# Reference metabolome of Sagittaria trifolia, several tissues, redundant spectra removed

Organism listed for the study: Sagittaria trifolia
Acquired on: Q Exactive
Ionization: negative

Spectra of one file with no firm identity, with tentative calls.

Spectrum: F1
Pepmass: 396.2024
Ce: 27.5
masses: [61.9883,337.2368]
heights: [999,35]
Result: Tentative composition C20H30NO7-.

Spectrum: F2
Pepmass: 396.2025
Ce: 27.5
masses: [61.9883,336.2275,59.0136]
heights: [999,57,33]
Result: Ranked ion formulas (unconfirmed): C20H30NO7-, score 0.87.

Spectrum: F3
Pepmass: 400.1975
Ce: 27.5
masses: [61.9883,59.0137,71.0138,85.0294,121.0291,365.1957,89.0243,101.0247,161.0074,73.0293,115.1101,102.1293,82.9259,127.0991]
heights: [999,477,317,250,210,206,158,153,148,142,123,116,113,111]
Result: Tentative composition C19H30NO8-.
Fragment ions: 121.0291 C7H5O2-; 102.1293 C6H16N-; 101.0247 C4H5O3-; 89.0243 C3H5O3-; 85.0294 C4H5O2-; 73.0293 C3H5O2-; 71.0138 C3H3O2-; 59.0137 C2H3O2-

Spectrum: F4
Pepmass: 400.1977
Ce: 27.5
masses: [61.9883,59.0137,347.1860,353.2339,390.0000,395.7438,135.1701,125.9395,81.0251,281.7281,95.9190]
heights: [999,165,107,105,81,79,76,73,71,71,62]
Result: Tentative composition C19H30NO8-.
Fragment ions: 59.0137 C2H3O2-

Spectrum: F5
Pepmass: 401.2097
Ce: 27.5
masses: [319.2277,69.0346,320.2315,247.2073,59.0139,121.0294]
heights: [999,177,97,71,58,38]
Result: Tentative composition C21H34ClO5-.
Fragment ions: 319.2277 C20H31O3- loss of CH3ClO2; 247.2073 C17H27O-; 69.0346 C4H5O-; 59.0139 C2H3O2-

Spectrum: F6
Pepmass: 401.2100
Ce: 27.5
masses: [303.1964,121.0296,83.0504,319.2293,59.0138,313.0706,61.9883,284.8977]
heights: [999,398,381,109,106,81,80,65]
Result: Tentative composition C21H34ClO5-.
Fragment ions: 319.2293 C20H31O3- loss of CH3ClO2; 303.1964 C19H27O3- loss of C2H7ClO2; 121.0296 C7H5O2-; 83.0504 C5H7O-; 59.0138 C2H3O2-

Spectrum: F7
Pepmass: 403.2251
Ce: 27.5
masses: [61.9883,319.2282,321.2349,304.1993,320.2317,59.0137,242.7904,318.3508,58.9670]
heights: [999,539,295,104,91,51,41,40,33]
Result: Fragments with one fitting formula: 59.0137 C2H3O2-. Ranked ion formulas (unconfirmed): C22H31N2O5-, score 0.10.

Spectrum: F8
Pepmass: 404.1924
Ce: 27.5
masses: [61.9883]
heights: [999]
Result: Tentative composition C18H30NO9-.

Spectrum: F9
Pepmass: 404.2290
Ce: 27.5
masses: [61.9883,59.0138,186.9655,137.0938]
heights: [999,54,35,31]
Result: Tentative composition C19H34NO8-.
Fragment ions: 59.0138 C2H3O2-

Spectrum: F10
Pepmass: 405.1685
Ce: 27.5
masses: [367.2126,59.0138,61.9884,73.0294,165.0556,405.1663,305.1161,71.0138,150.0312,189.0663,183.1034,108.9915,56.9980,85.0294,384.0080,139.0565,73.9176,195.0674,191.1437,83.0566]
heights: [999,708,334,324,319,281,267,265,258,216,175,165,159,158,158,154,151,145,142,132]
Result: Fragments with one fitting formula: 150.0312 C6H4N3O2-, 85.0294 C4H5O2-, 73.0294 C3H5O2-, 71.0138 C3H3O2-, 59.0138 C2H3O2-, 56.9980 C2HO2-.

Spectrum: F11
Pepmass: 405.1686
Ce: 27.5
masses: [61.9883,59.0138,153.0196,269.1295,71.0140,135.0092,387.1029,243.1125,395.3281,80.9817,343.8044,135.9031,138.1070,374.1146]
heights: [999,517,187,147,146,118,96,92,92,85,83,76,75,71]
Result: Fragments with one fitting formula: 71.0140 C3H3O2-, 59.0138 C2H3O2-.

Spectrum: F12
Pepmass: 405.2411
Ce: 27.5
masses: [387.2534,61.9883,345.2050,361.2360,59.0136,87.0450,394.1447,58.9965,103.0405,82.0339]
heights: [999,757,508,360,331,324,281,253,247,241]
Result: Fragments with one fitting formula: 103.0405 C4H7O3-, 87.0450 C4H7O2-, 59.0136 C2H3O2-.

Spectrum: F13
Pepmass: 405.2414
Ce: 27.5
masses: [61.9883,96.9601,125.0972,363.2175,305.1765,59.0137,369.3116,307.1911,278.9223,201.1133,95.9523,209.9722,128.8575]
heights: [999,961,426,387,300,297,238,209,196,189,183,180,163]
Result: Fragments with one fitting formula: 125.0972 C8H13O-, 59.0137 C2H3O2-.

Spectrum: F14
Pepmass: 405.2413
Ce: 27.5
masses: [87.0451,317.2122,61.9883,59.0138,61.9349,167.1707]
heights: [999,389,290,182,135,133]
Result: Ranked ion formulas (unconfirmed): C20H38O6P-, score 0.51. Under C20H38O6P-: peaks explained: 317.2122 C20H29O3-, 87.0451 C4H7O2-, 59.0138 C2H3O2-.

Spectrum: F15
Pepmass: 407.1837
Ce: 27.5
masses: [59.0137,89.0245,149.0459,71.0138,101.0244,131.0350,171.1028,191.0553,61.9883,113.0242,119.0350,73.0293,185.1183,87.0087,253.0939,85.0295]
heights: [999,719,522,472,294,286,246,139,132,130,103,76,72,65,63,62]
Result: Fragments with one fitting formula: 171.1028 C9H15O3-, 149.0459 C5H9O5-, 131.0350 C5H7O4-, 119.0350 C4H7O4-, 113.0242 C5H5O3-, 101.0244 C4H5O3-, 89.0245 C3H5O3-, 87.0087 C3H3O3-, 85.0295 C4H5O2-, 73.0293 C3H5O2-, 71.0138 C3H3O2-, 59.0137 C2H3O2-. Commonly read as 89.0245 (lactate), though other structures fit. Ranked ion formulas (unconfirmed): C20H27N2O7-, score 0.13.

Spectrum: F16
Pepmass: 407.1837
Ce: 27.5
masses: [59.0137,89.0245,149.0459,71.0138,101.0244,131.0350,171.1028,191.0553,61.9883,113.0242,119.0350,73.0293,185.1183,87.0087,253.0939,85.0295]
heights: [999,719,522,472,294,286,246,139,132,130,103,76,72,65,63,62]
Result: Fragments with one fitting formula: 171.1028 C9H15O3-, 149.0459 C5H9O5-, 131.0350 C5H7O4-, 119.0350 C4H7O4-, 113.0242 C5H5O3-, 101.0244 C4H5O3-, 89.0245 C3H5O3-, 87.0087 C3H3O3-, 85.0295 C4H5O2-, 73.0293 C3H5O2-, 71.0138 C3H3O2-, 59.0137 C2H3O2-. Commonly read as 89.0245 (lactate), though other structures fit. Ranked ion formulas (unconfirmed): C20H27N2O7-, score 0.13.

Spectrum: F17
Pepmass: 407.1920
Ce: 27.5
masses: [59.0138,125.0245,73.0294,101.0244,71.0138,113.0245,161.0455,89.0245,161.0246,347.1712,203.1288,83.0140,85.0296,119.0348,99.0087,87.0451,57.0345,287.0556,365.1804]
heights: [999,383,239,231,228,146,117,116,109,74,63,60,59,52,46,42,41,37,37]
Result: Ion C18H31O10-, likely [M-H]- of C18H32O10; structure open.
Fragment ions: 347.1712 C16H27O8- loss of C2H4O2; 203.1288 C10H19O4-; 161.0455 C6H9O5-; 161.0246 C9H5O3-; 125.0245 C6H5O3-; 119.0348 C4H7O4-; 113.0245 C5H5O3-; 101.0244 C4H5O3-; 99.0087 C4H3O3-; 89.0245 C3H5O3-; 87.0451 C4H7O2-; 85.0296 C4H5O2-; 83.0140 C4H3O2-; 73.0294 C3H5O2-; 71.0138 C3H3O2-; 59.0138 C2H3O2-; 57.0345 C3H5O-

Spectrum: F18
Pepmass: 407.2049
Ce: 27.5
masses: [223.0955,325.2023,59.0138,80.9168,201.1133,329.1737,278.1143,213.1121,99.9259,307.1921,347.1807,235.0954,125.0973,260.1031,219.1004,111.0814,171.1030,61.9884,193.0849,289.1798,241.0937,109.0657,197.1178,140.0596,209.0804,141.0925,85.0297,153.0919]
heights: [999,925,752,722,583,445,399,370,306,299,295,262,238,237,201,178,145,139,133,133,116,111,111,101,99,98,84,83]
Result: Fragments with one fitting formula: 171.1030 C9H15O3-, 141.0925 C8H13O2-, 125.0973 C8H13O-, 111.0814 C7H11O-, 109.0657 C7H9O-, 85.0297 C4H5O2-, 59.0138 C2H3O2-.

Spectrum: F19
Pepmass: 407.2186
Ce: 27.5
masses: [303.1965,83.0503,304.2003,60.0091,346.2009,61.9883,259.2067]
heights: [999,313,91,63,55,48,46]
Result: Ranked ion formulas (unconfirmed): C21H31N2O6-, score 0.81. If right, neutral C21H32N2O6, [M-H]-. Under C21H31N2O6-: main product ions: 303.1965 C19H27O3-, 259.2067 C18H27O-, 83.0503 C5H7O-, 60.0091 CH2NO2-.
